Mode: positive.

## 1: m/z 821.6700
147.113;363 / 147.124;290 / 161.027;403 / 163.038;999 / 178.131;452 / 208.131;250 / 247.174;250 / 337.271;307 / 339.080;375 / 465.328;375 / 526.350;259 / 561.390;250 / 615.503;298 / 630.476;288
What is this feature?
By mass alone: 147.124 C5H15N4O+, 147.113 C6H15N2O2+. tR 8.2 min.

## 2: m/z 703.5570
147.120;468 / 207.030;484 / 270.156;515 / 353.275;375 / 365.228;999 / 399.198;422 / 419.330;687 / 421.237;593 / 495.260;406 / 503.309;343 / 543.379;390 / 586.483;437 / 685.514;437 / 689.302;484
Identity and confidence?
Unknown. tR 8.2 min.

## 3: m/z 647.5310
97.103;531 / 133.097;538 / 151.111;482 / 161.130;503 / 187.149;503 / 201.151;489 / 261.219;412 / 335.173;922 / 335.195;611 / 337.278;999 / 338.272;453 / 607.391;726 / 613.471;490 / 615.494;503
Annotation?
By mass alone: 133.097 C5H13N2O2+. tR 8.2 min.

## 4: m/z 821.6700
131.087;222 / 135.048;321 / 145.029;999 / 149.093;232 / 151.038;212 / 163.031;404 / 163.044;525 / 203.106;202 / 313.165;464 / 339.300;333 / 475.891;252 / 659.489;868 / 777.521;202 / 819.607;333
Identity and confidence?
By mass alone: 149.093 C5H13N2O3+, 131.087 C10H11+. tR 8.2 min.

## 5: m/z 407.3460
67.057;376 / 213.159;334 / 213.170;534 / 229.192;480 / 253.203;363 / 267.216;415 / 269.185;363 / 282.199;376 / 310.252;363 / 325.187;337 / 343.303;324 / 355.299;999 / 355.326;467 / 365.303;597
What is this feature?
Unassigned. tR 8.2 min.

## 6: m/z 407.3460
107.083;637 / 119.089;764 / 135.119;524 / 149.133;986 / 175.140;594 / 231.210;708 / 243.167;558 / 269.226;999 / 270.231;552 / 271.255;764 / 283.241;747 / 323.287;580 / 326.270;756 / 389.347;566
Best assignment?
By mass alone: 149.133 C11H17+. tR 8.3 min.

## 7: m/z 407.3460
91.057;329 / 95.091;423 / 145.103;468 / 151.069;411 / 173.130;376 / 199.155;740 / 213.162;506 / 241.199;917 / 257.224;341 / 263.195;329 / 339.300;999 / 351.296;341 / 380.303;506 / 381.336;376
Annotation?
Not annotated. tR 8.3 min.

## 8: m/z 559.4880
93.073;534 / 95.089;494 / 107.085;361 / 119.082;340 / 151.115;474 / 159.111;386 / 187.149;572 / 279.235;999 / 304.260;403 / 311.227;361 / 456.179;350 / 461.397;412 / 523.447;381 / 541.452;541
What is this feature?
By mass alone: 107.085 C8H11+. tR 8.3 min.

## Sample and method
Organism or sample type: Lecanicillium psalliotae
MS platform: Xevo TQ MS
Sample metadata: strain: H35; medium: brown rice
Dataset: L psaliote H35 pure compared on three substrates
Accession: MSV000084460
